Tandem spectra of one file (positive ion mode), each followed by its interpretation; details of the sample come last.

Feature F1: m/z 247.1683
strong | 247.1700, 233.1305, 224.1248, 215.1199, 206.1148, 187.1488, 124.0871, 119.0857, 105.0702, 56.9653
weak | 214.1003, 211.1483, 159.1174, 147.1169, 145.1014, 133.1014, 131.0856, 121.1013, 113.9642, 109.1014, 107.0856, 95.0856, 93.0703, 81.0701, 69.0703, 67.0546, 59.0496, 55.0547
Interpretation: Ion formula C16H23O2+; adduct and structure open. Observed at 279 s.

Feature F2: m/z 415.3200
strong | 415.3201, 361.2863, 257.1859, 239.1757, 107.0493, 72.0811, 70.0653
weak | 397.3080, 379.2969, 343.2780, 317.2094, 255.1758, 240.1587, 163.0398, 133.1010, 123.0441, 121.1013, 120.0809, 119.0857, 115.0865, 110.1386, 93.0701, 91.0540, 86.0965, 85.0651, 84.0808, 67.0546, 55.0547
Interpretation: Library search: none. Formula: undetermined. Low-mass fragments fit 133.1010 C10H13+, 123.0441 C7H7O2+, 121.1013 C9H13+, 120.0809 C8H10N+, 119.0857 C9H11+, 115.0865 C5H11N2O+, 107.0493 C7H7O+, 93.0701 C7H9+, 91.0540 C7H7+, 86.0965 C5H12N+, 85.0651 C5H9O+, 84.0808 C5H10N+, 72.0811 C4H10N+, 70.0653 C4H8N+, 67.0546 C5H7+, 55.0547 C4H7+. Commonly read as 86.0965 (leucine or isoleucine immonium), 70.0653 (proline immonium), though other structures fit. Observed at 222 s.

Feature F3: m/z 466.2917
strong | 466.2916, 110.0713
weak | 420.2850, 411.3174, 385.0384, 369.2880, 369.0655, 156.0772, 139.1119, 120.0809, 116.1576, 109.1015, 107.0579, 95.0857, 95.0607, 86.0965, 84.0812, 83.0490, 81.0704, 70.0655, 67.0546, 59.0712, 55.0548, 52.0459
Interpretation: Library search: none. Formula candidates: C24H40N3O6+ (85% of fragment height). Top candidate: [M+H]+ of C24H39N3O6. Assuming C24H40N3O6+: main product ions: 420.2850 C23H38N3O4+, 156.0772 C6H10N3O2+, 139.1119 C9H15O+, 120.0809 C8H10N+, 110.0713 C5H8N3+, 109.1015 C8H13+, 95.0857 C7H11+, 95.0607 C5H7N2+, 86.0965 C5H12N+, 84.0812 C5H10N+, 83.0490 C5H7O+, 81.0704 C6H9+, 70.0655 C4H8N+, 67.0546 C5H7+, 55.0548 C4H7+. Observed at 229 s.

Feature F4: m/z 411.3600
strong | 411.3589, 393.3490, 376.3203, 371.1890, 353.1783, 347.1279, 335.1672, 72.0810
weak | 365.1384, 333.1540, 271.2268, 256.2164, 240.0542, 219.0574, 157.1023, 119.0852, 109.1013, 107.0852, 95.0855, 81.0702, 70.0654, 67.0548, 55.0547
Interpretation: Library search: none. Formula: undetermined. Neutral losses: H2O to 393.3490. Low-mass fragments fit 119.0852 C9H11+, 109.1013 C8H13+, 107.0852 C8H11+, 95.0855 C7H11+, 81.0702 C6H9+, 72.0810 C4H10N+, 70.0654 C4H8N+, 67.0548 C5H7+, 55.0547 C4H7+. Observed at 306 s.

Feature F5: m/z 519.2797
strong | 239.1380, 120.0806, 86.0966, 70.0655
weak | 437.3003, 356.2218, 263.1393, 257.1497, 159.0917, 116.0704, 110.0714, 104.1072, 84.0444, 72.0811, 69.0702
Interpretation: C26H39N4O7+; most likely C26H38N4O7 as [M+H]+. No structure assigned. Confidence 0.77. Observed at 217 s.
Possible structures for C26H38N4O7 [M+H]+ (probability): 12% CCC(C)C(NC(=O)C(NC(C)=O)C(C)O)C(=O)NC(Cc1ccccc1)C(=O)N1CCCC1C(=O)O (in silico); 88% other
Peak assignments: 69.0702 C5H9+; 70.0655 C4H8N+; 72.0811 C4H10N+; 84.0444 C4H6NO+; 86.0966 C5H12N+; 104.1072 C5H14NO+; 110.0714 C5H8N3+; 116.0704 C5H10NO2+; 120.0806 C8H10N+; 159.0917 C10H11N2+; 257.1497 C12H21N2O4+; 263.1393 C14H19N2O3+; 356.2218 C22H30NO3+

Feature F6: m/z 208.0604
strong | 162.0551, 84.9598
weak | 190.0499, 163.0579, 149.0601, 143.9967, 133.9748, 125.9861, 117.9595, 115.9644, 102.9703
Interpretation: Ion formula probably C10H10NO4+. This spectrum alone may not be enough to confirm it. Confidence 0.83. Observed at 312 s.
Peak assignments: 149.0601 C9H9O2+ (loss of CHNO2); 162.0551 C9H8NO2+ (loss of CH2O2); 190.0499 C10H8NO3+ (loss of H2O)

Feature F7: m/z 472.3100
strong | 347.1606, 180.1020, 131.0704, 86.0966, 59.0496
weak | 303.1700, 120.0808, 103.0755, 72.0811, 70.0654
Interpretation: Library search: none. Formula: undetermined. Low-mass fragments fit 131.0704 C6H11O3+, 103.0755 C5H11O2+, 86.0966 C5H12N+, 70.0654 C4H8N+, 59.0496 C3H7O+. Commonly read as 86.0966 (leucine or isoleucine immonium), 70.0654 (proline immonium), though other structures fit. Observed at 226 s.

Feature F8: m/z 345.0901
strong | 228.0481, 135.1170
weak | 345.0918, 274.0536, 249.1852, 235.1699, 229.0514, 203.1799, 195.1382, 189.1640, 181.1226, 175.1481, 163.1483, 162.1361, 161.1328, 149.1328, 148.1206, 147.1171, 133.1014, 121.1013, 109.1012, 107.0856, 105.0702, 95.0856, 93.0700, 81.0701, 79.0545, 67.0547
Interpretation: C17H17N2O4S+; most likely C17H16N2O4S as [M+H]+. No structure assigned. Confidence 0.72. Observed at 278 s.
Peak assignments: 67.0547 C5H7+; 79.0545 C6H7+; 81.0701 C6H9+; 93.0700 C7H9+; 95.0856 C7H11+; 105.0702 C8H9+; 107.0856 C8H11+; 121.1013 C9H13+; 133.1014 C10H13+; 228.0481 C13H10NOS+; 274.0536 C14H12NO3S+ (loss of C3H5NO); 345.0918 precursor

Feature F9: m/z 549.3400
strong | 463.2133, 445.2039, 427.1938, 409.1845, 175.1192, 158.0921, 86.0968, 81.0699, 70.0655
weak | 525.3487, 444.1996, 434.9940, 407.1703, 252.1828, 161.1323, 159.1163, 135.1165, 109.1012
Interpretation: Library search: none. Formula: undetermined. Low-mass fragments fit 161.1323 C12H17+, 159.1163 C12H15+, 158.0921 C6H12N3O2+, 135.1165 C10H15+, 109.1012 C8H13+, 86.0968 C5H12N+, 81.0699 C6H9+, 70.0655 C4H8N+. Commonly read as 86.0968 (leucine or isoleucine immonium), 70.0655 (proline immonium), though other structures fit. Observed at 268 s.

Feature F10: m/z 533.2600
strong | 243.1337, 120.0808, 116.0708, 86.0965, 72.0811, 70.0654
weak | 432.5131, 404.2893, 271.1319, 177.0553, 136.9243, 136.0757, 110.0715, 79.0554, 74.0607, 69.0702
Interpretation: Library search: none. Formula candidates: C26H37N4O8+ (84% of fragment height). Low-mass fragments fit 136.0757 C8H10NO+, 120.0808 C8H10N+, 116.0708 C5H10NO2+, 110.0715 C5H8N3+, 86.0965 C5H12N+, 74.0607 C3H8NO+, 72.0811 C4H10N+, 70.0654 C4H8N+. Commonly read as 136.0757 (tyrosine immonium), 120.0808 (phenylalanine immonium), 86.0965 (leucine or isoleucine immonium), though other structures fit. Observed at 223 s.

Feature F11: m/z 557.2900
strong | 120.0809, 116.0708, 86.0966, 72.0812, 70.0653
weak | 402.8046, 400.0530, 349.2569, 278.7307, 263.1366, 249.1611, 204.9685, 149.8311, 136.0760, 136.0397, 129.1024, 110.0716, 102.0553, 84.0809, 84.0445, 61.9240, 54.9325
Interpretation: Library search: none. Formula candidates: C27H45N2O8S+ (83% of fragment height). Low-mass fragments fit 136.0760 C8H10NO+, 129.1024 C6H13N2O+, 120.0809 C8H10N+, 116.0708 C5H10NO2+, 102.0553 C4H8NO2+, 86.0966 C5H12N+, 84.0809 C5H10N+, 84.0445 C4H6NO+, 72.0812 C4H10N+, 70.0653 C4H8N+. Commonly read as 120.0809 (phenylalanine immonium), 86.0966 (leucine or isoleucine immonium), 70.0653 (proline immonium), though other structures fit. Observed at 209 s.

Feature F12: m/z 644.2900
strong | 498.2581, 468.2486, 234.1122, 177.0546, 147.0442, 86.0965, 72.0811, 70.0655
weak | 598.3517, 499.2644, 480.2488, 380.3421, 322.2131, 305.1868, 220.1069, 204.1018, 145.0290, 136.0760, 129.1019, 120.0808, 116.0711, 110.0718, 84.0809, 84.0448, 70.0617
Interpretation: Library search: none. Formula: undetermined. Low-mass fragments fit 136.0760 C8H10NO+, 120.0808 C8H10N+, 116.0711 C5H10NO2+, 86.0965 C5H12N+, 84.0809 C5H10N+, 84.0448 C4H6NO+, 72.0811 C4H10N+, 70.0655 C4H8N+. Commonly read as 86.0965 (leucine or isoleucine immonium), 70.0655 (proline immonium), though other structures fit. Observed at 246 s.

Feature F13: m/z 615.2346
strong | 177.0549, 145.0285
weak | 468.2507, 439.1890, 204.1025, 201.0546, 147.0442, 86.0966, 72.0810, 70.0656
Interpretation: Ion formula probably C34H35N2O9+. Confidence 0.66. Observed at 257 s.
Peak assignments: 70.0656 C4H8N+; 72.0810 C4H10N+; 86.0966 C5H12N+; 145.0285 C9H5O2+; 147.0442 C9H7O2+; 177.0549 C10H9O3+; 201.0546 C12H9O3+; 204.1025 C12H14NO2+

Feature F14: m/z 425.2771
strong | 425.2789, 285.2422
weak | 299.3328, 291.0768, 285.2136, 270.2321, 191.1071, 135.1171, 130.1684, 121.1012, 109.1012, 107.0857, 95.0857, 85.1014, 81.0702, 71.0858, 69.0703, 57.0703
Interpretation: Tentatively 3-hydroxyhexadecanoyl ornithine, CCCCCCCCCCCCCC(O)CC(=O)NC(CCCN)C(=O)O or a related isomer (C21H42N2O4, [M+K]+). Another ion of the same compound would help confirm this. Confidence 0.52. Observed at 326 s.
Peak assignments: 57.0703 C4H9+; 69.0703 C5H9+; 71.0858 C5H11+; 81.0702 C6H9+; 85.1014 C6H13+; 95.0857 C7H11+; 107.0857 C8H11+; 109.1012 C8H13+; 121.1012 C9H13+; 135.1171 C10H15+; 191.1071 C12H15O2+; 285.2422 C17H33O3+; 425.2789 precursor

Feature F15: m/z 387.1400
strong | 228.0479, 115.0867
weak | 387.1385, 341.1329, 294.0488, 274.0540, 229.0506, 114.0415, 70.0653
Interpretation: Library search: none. Formula: undetermined. Low-mass fragments fit 115.0867 C5H11N2O+, 70.0653 C4H8N+. Observed at 333 s.

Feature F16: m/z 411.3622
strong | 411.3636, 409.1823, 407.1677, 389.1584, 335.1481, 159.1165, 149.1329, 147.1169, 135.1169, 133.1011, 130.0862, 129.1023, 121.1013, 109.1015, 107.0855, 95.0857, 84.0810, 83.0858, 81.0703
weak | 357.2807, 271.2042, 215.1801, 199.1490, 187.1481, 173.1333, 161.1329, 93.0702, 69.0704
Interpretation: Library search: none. Formula: undetermined. Low-mass fragments fit 173.1333 C13H17+, 161.1329 C12H17+, 159.1165 C12H15+, 149.1329 C11H17+, 147.1169 C11H15+, 135.1169 C10H15+, 133.1011 C10H13+, 129.1023 C6H13N2O+, 121.1013 C9H13+, 109.1015 C8H13+, 107.0855 C8H11+, 95.0857 C7H11+, 93.0702 C7H9+, 84.0810 C5H10N+, 83.0858 C6H11+, 81.0703 C6H9+, 69.0704 C5H9+. Commonly read as 84.0810 (lysine or pipecolate immonium), though other structures fit. Observed at 341 s.

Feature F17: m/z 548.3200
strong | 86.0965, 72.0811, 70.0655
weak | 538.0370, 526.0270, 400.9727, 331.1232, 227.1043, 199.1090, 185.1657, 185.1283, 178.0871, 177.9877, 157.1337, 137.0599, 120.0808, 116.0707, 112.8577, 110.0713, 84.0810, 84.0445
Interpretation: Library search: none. Formula: undetermined. Low-mass fragments fit 157.1337 C8H17N2O+, 120.0808 C8H10N+, 116.0707 C5H10NO2+, 110.0713 C5H8N3+, 86.0965 C5H12N+, 84.0810 C5H10N+, 84.0445 C4H6NO+, 72.0811 C4H10N+, 70.0655 C4H8N+. Commonly read as 120.0808 (phenylalanine immonium), 110.0713 (histidine immonium), 86.0965 (leucine or isoleucine immonium), though other structures fit. Observed at 226 s.

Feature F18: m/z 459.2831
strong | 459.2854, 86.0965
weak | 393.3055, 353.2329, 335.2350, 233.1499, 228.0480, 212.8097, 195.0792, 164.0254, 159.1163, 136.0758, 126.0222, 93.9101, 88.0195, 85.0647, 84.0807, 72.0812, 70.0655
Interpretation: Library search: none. Formula: undetermined. Low-mass fragments fit 159.1163 C12H15+, 136.0758 C8H10NO+, 86.0965 C5H12N+, 84.0807 C5H10N+, 72.0812 C4H10N+, 70.0655 C4H8N+. Commonly read as 136.0758 (tyrosine immonium), 86.0965 (leucine or isoleucine immonium), 84.0807 (lysine or pipecolate immonium), though other structures fit. Observed at 233 s.

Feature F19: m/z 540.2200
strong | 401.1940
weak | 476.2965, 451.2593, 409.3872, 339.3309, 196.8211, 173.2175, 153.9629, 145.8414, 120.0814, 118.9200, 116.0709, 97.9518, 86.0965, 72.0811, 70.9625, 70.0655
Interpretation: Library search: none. Formula candidates: C33H34NO4S+ (47% of fragment height); C25H38N3O6S2+ (51% of fragment height). Low-mass fragments fit 120.0814 C8H10N+, 116.0709 C5H10NO2+, 86.0965 C5H12N+, 72.0811 C4H10N+, 70.0655 C4H8N+. Observed at 255 s.

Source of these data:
Organism or sample type: Mus musculus
Mass spectrometer: Q Exactive
Extract: methanol-water (1:1)
Method: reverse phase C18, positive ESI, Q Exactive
Title: ABX 3D Mouse Plates 1-16
